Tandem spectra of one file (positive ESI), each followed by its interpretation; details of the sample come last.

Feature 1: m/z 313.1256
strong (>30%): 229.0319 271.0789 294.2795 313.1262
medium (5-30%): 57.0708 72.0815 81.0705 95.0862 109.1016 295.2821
Neutral losses: C3H6 to 271.0789. Best ion formula, uncertain: C13H22NaO7+. This spectrum alone may not be enough to confirm it. Retention time: 228 s.

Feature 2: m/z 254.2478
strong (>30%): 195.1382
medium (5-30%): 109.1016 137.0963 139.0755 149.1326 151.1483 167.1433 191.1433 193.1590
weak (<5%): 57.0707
Best ion formula, uncertain: C16H32NO+. This ion alone may not settle the call. Some main peaks are unassigned, so the spectrum may be mixed. Retention time: 229 s.

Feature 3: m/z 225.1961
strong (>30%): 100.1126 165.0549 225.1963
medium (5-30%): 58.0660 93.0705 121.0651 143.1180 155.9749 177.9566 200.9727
Best ion formula, uncertain: C13H25N2O+. Retention time: 229 s.

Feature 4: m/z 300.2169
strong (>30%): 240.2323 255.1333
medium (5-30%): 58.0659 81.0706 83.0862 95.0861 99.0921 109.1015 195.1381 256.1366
Best ion formula, uncertain: C16H30NO4+. Retention time: 229 s.

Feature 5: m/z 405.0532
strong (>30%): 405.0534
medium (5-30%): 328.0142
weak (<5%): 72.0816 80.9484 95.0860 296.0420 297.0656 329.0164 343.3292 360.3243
By mass alone: 95.0860 C7H11+, 72.0816 C4H10N+. Retention time: 229 s.

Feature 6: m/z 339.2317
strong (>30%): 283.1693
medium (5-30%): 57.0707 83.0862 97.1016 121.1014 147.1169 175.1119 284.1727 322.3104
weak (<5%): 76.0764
Neutral losses: C4H8 to 283.1693. Best ion formula, uncertain: C23H31O2+. A better scan would help confirm this. Retention time: 230 s.

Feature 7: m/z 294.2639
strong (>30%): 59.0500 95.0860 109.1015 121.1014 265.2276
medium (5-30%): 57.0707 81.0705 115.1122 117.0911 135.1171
Ion C15H36NO4+, likely [M+NH4]+ of C15H32O4; structure open. Retention time: 230 s.

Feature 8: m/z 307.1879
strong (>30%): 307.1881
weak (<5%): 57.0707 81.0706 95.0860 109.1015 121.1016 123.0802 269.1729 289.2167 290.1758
Ion C16H28NaO4+, likely [M+Na]+ of C16H28O4; structure open. Retention time: 231 s.

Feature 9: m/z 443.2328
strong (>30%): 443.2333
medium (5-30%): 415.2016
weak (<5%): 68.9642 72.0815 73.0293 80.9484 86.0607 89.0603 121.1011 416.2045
Neutral losses: C2H4 to 415.2016. Best ion formula, uncertain: C28H31N2O3+. A better scan would help confirm this. Retention time: 232 s.

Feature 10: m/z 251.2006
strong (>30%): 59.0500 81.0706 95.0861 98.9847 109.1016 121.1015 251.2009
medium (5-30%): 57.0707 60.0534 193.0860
Ion C16H27O2+, likely [M+H]+ of C16H26O2; structure open. Retention time: 232 s.

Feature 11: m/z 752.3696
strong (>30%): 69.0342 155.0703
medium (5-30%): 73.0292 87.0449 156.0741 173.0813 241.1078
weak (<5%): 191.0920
Ion C34H58NO17+, likely [M+NH4]+ of C34H54O17; structure open. Class: Carboxylic acids and derivatives. Retention time: 233 s.
Possible structures for C34H54O17 [M+NH4]+ (probability): CCOC(=O)CC(C)OC(=O)CC(C)OC(=O)CC(C)OC(=O)CC(C)OC(=O)CC(C)OC(=O)CC(C)OC(=O)CC(C)OC(=O)CC(C)O (in silico) (21%) | none of these (79%)

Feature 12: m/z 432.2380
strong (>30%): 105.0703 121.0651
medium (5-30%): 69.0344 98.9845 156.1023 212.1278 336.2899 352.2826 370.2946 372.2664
Ion C24H34NO6+, likely [M+NH4]+ of C24H30O6; structure open. A better scan would help confirm this. Retention time: 233 s.

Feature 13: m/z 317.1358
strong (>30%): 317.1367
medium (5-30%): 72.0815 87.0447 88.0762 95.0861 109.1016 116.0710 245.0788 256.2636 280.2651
Best ion formula, uncertain: C16H22NaO5+. Retention time: 233 s.

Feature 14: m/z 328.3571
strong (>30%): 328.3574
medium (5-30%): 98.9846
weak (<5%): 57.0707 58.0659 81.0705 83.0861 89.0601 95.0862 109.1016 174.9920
By mass alone: 109.1016 C8H13+, 95.0862 C7H11+, 81.0705 C6H9+. Retention time: 234 s.

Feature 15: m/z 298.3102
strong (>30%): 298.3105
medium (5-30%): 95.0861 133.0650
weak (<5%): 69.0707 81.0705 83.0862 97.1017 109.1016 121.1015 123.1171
Ion C19H40NO+, likely [M+NH4]+ of C19H36O; structure open. Retention time: 234 s.
Possible structures for C19H36O [M+NH4]+ (probability): nonadec-18-en-2-one, C=CCCCCCCCCCCCCCCCC(C)=O (11%) | none of these (89%)

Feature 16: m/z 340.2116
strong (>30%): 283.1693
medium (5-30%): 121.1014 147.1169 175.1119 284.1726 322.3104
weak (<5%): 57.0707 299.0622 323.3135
By mass alone: 147.1169 C11H15+, 121.1014 C9H13+. Retention time: 234 s.

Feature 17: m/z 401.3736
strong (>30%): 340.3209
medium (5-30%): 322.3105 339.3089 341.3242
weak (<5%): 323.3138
Tentatively CCCCCCC(O)CCCCCCCCCCC(=O)NCCC[N+](C)(C)[O-] or a related isomer (C23H48N2O3, [M+H]+). Class: Fatty Acyls. Retention time: 235 s.
Possible structures for C23H48N2O3 [M+H]+ (probability): CCCCCCC(O)CCCCCCCCCCC(=O)NCCC[N+](C)(C)[O-] (68%) | none of these (32%)

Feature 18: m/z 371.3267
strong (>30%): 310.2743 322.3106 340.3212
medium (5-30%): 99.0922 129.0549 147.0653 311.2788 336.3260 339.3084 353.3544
By mass alone: 129.0549 C6H9O3+, 99.0922 C5H11N2+. Candidate ion formulas, none certain: C21H43N2O3+ 0.45. Retention time: 236 s.

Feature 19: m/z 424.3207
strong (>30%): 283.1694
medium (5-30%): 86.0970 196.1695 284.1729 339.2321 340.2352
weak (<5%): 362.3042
By mass alone: 86.0970 C5H12N+. Candidate ion formulas, none certain: C28H42NO2+ 0.84. Retention time: 237 s.

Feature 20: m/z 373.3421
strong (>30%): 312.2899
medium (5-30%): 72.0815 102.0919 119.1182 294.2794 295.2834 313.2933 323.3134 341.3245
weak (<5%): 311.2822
By mass alone: 119.1182 C5H15N2O+, 102.0919 C5H12NO+, 72.0815 C4H10N+. Candidate ion formulas, none certain: C21H45N2O3+ 0.43. Retention time: 237 s.

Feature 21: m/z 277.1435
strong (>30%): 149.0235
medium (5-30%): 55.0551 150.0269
Ion C16H21O4+, likely [M+H]+ of C16H20O4; structure open. Class: Benzene and substituted derivatives. Retention time: 238 s.
Possible structures for C16H20O4 [M+H]+ (probability): Phthalic acid, isobutyl 2-methylallyl ester, C=C(C)COC(=O)c1ccccc1C(=O)OCC(C)C (9%) | C=C(C)COC(=O)c1ccccc1C(=O)OCCCC (in silico) (4%) | none of these (87%)

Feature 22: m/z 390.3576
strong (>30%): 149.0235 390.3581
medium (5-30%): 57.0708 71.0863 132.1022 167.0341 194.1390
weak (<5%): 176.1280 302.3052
Ion C22H48NO4+, likely [M]+ of C22H48NO4; structure open. Retention time: 238 s.

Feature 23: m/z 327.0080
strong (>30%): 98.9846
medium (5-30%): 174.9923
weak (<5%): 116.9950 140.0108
Best ion formula, uncertain: C9H19Cl3O4P+. Retention time: 238 s.

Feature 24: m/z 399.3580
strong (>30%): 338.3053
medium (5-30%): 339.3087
Best ion formula, uncertain: C23H47N2O3+. Retention time: 238 s.
Possible structures for C23H46N2O3 [M+H]+ (probability): CCCCCCC(O)CC=CCCCCCCCC(=O)NCCC[N+](C)(C)[O-] (14%) | none of these (86%)

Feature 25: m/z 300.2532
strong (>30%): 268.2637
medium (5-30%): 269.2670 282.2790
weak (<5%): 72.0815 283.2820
Best ion formula, uncertain: C17H34NO3+. Retention time: 239 s.

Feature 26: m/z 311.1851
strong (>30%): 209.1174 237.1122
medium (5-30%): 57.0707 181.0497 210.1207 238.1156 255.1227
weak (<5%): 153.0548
Ion C17H27O5+, likely [M+H]+ of C17H26O5; structure open. Retention time: 239 s.

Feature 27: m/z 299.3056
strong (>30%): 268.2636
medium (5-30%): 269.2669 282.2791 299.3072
Neutral losses: NH3 to 282.2791, CH5N to 268.2636. Tentatively N-[3-(methylamino)propyl]tetradecanamide, CCCCCCCCCCCCCC(=O)NCCCNC or a related isomer (C18H38N2O, [M+H]+). Retention time: 240 s.
Possible structures for C18H38N2O [M+H]+ (probability): N-[3-(methylamino)propyl]tetradecanamide, CCCCCCCCCCCCCC(=O)NCCCNC (50%) | none of these (50%)

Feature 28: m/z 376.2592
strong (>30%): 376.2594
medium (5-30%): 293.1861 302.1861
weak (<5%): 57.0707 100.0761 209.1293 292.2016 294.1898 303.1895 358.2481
[M+H]+ of C21H33N3O3, probably CC(C)(C)C(=O)Nc1cc(NC(=O)C(C)(C)C)cc(NC(=O)C(C)(C)C)c1. Class: Benzene and substituted derivatives. Retention time: 240 s.
Possible structures for C21H33N3O3 [M+H]+ (probability): CC(C)(C)C(=O)Nc1cc(NC(=O)C(C)(C)C)cc(NC(=O)C(C)(C)C)c1 (76%) | none of these (24%)

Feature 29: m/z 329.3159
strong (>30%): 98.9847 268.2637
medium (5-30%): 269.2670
Tentatively N,N-dimethyl-3-(tetradecanoylamino)propan-1-amine oxide, CCCCCCCCCCCCCC(=O)NCCC[N+](C)(C)[O-] or a related isomer (C19H40N2O2, [M+H]+). Class: Fatty Acyls. Retention time: 240 s.
Possible structures for C19H40N2O2 [M+H]+ (probability): N,N-dimethyl-3-(tetradecanoylamino)propan-1-amine oxide, CCCCCCCCCCCCCC(=O)NCCC[N+](C)(C)[O-] (57%) | none of these (43%)

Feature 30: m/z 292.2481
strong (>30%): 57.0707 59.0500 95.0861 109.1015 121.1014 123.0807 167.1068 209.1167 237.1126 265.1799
By mass alone: 57.0707 C4H9+. Retention time: 240 s.

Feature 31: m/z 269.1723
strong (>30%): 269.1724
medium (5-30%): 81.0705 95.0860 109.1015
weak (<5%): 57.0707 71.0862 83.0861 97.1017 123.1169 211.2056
By mass alone: 83.0861 C6H11+, 71.0862 C5H11+, 57.0707 C4H9+. Retention time: 240 s.

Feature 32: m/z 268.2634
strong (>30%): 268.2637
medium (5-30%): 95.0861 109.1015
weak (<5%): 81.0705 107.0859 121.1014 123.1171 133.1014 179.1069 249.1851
Best ion formula, uncertain: C17H34NO+. May be an in-source fragment. Retention time: 241 s.

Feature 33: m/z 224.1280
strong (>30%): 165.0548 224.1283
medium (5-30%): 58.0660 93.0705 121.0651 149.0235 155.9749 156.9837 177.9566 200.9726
Neutral losses: C3H9N to 165.0548. Best ion formula, uncertain: C12H18NO3+. Retention time: 242 s.

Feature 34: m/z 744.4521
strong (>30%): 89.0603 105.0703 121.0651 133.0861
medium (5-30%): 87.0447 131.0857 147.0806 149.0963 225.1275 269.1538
Ion C38H66NO13+, likely [M+NH4]+ of C38H62O13; structure open. Retention time: 242 s.

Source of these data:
Organism: Mus musculus
MS platform: Q Exactive Plus
Sample metadata: strain: Neuro-2a; treatment: imidacloprid; material: cells
Study: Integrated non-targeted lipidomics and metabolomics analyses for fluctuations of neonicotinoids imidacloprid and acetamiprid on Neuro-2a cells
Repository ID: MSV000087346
